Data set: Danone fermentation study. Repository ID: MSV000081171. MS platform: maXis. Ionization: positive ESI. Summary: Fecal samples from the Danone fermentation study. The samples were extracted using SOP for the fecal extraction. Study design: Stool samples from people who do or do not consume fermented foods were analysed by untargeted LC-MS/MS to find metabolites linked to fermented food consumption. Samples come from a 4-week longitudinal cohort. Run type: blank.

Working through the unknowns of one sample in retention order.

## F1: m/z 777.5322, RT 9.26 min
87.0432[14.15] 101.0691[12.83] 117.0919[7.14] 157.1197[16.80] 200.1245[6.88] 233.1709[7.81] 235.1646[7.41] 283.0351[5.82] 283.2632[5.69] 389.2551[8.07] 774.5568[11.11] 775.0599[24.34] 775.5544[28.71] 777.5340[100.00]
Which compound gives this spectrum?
By mass alone: 87.0432 C4H7O2+.

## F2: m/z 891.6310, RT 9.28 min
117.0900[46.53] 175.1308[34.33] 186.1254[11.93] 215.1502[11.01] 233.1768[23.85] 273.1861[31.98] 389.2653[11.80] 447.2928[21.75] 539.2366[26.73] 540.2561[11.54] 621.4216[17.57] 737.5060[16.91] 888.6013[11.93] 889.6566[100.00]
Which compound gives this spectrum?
No confident match or formula.

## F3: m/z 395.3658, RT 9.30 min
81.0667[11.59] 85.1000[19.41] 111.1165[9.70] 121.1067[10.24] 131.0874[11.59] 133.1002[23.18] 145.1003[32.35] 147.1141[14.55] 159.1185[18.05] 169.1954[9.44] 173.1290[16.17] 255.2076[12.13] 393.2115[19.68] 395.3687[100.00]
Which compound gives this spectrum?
Tentative composition C29H47+. A better scan would help confirm this.

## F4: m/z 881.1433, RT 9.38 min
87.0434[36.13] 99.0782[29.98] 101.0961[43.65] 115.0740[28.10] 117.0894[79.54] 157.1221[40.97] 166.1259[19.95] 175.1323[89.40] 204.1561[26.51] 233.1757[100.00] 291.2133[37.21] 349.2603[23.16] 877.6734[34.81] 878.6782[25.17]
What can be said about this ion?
By mass alone: 101.0961 C6H13O+, 87.0434 C4H7O2+.

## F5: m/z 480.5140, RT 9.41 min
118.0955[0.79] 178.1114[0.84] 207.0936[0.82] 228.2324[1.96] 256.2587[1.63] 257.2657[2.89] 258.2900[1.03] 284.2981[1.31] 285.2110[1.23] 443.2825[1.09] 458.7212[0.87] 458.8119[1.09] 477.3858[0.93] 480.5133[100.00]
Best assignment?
Tentative composition C32H66NO+.

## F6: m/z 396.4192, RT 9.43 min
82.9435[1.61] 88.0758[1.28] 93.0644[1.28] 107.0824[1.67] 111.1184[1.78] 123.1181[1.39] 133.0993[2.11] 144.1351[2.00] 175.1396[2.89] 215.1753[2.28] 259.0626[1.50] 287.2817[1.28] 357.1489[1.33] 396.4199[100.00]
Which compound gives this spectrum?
Tentative composition C26H54NO+. A better scan would help confirm this.

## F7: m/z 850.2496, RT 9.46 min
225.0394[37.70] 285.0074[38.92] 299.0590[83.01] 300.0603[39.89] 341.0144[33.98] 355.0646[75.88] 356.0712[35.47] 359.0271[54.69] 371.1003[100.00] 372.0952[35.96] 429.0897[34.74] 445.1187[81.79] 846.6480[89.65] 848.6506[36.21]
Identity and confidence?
Reads as siloxane background ion. A better scan would help confirm this.

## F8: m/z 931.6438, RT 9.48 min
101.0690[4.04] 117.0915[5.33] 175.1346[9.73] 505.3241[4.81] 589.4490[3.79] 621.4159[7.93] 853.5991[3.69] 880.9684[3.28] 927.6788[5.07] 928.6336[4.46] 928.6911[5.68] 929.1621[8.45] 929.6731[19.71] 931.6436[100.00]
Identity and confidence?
Precursor loses C6H6 to 853.5991. By mass alone: 117.0915 C6H13O2+.

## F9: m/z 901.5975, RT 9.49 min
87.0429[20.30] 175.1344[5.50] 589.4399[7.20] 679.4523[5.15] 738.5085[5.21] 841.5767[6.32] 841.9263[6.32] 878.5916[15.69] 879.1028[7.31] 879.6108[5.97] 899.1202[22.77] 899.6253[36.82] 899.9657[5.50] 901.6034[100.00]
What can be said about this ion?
Precursor loses C2H4O2 to 841.5767.

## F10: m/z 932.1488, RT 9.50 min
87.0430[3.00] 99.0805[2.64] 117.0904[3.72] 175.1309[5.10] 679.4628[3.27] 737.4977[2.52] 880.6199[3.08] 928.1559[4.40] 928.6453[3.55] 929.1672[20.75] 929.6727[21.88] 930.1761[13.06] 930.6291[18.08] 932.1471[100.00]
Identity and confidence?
By mass alone: 99.0805 C6H11O+.

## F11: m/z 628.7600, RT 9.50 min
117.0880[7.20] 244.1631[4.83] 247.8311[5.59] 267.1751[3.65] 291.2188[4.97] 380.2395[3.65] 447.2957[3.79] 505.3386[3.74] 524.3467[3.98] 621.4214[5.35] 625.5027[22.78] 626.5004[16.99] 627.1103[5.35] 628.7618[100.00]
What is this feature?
Reads as inorganic or metal-containing ion. A better scan would help confirm this.

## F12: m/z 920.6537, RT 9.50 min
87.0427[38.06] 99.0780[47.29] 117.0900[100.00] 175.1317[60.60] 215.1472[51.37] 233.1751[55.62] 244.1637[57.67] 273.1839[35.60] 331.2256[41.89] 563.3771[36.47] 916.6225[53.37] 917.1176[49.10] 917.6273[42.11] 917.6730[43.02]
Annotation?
No confident match or formula.

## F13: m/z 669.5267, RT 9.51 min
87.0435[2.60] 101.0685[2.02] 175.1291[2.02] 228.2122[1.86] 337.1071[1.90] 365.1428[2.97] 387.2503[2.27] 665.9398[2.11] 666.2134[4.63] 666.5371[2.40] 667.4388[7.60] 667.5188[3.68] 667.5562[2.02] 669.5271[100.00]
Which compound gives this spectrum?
By mass alone: 87.0435 C4H7O2+.

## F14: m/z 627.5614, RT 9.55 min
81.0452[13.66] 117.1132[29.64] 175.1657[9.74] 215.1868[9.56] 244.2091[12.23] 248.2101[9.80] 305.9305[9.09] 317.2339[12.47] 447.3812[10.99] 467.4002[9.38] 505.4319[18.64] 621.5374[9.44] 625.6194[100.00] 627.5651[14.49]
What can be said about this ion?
By mass alone: 117.1132 C4H13N4+, 81.0452 C4H5N2+.

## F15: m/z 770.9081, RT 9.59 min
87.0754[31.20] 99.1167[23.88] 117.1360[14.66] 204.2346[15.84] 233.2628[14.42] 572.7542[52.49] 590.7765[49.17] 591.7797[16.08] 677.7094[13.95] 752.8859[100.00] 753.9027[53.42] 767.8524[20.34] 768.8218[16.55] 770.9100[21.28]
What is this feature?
By mass alone: 99.1167 C7H15+.

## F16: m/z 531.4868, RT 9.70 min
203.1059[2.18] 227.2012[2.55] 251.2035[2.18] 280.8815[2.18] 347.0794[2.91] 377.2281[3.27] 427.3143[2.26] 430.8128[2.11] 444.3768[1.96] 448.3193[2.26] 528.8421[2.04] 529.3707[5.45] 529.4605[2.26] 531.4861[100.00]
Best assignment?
The ion is C32H64N2NaO2+. This ion alone may not settle the call.

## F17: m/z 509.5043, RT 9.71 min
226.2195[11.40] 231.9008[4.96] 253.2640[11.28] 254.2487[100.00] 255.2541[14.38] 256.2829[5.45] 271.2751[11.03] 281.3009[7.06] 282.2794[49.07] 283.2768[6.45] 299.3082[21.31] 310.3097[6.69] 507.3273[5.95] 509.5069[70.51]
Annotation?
Formula candidates: C32H65N2O2+ 0.65. Top candidate: [M+H]+ of C32H64N2O2.

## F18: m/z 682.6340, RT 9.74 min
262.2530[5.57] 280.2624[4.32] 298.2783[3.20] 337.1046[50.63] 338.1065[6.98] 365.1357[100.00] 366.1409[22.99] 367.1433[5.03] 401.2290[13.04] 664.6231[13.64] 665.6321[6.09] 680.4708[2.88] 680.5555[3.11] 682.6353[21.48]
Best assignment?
The ion is C42H84NO5+.

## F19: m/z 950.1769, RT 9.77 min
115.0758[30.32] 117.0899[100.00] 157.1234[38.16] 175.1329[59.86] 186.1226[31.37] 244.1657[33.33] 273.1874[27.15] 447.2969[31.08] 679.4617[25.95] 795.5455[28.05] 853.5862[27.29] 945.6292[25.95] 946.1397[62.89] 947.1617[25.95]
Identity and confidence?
By mass alone: 115.0758 C6H11O2+.

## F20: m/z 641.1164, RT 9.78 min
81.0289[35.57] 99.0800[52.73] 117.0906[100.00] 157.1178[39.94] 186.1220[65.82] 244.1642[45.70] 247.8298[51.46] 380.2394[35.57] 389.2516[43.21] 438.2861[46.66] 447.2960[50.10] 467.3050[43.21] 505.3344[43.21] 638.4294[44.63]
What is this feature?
Tentative composition C30H25O16+. A better scan would help confirm this. Much of the strong signal is not assigned to this ion.

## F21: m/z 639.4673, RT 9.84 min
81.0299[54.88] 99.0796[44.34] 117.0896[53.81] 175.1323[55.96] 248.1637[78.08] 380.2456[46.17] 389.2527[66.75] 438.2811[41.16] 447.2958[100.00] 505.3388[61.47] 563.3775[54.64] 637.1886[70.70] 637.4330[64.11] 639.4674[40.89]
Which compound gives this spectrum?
No annotation.

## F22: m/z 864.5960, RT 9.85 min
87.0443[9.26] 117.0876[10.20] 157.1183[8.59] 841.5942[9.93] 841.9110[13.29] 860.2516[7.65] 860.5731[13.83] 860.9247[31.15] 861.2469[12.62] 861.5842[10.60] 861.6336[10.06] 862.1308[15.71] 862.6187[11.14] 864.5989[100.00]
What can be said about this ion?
By mass alone: 87.0443 C4H7O2+.

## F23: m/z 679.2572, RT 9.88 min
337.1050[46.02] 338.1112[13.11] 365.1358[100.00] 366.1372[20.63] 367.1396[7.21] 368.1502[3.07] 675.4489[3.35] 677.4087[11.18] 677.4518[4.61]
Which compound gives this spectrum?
Formula candidates: C31H44NaO15+ 0.10.

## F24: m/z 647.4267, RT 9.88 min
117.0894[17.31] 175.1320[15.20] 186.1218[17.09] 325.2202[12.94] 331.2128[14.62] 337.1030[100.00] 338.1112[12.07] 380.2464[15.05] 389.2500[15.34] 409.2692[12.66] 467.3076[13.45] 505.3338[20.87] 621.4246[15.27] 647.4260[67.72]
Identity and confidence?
Unknown.

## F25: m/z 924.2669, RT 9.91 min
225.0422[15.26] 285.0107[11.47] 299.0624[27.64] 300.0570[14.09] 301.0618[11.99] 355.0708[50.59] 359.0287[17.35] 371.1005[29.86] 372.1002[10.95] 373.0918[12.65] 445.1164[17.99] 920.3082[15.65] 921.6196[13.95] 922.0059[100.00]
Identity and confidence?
Reads as siloxane background ion. A better scan would help confirm this.

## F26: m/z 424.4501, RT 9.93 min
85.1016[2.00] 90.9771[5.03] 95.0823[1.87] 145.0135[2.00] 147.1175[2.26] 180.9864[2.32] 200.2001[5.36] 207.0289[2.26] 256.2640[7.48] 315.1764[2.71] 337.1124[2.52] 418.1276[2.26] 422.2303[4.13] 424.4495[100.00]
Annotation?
Tentative composition C28H58NO+. A better scan would help confirm this.

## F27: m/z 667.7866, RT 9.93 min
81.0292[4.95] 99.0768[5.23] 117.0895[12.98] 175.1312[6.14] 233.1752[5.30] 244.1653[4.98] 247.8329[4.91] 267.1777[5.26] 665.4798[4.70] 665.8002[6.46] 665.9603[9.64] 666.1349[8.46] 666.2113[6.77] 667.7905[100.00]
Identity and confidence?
Reads as inorganic or metal-containing ion. A better scan would help confirm this.

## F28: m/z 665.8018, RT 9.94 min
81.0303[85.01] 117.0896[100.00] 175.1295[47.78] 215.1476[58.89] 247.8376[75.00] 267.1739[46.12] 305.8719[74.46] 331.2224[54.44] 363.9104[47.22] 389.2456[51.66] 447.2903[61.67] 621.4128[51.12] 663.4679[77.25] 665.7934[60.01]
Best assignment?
Reads as inorganic or metal-containing ion. A better scan would help confirm this.

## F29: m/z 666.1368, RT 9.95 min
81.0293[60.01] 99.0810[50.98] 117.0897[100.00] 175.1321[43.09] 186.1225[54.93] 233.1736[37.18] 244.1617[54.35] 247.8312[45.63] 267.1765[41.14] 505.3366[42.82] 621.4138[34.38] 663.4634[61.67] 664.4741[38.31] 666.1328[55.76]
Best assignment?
Reads as inorganic or metal-containing ion. A better scan would help confirm this.
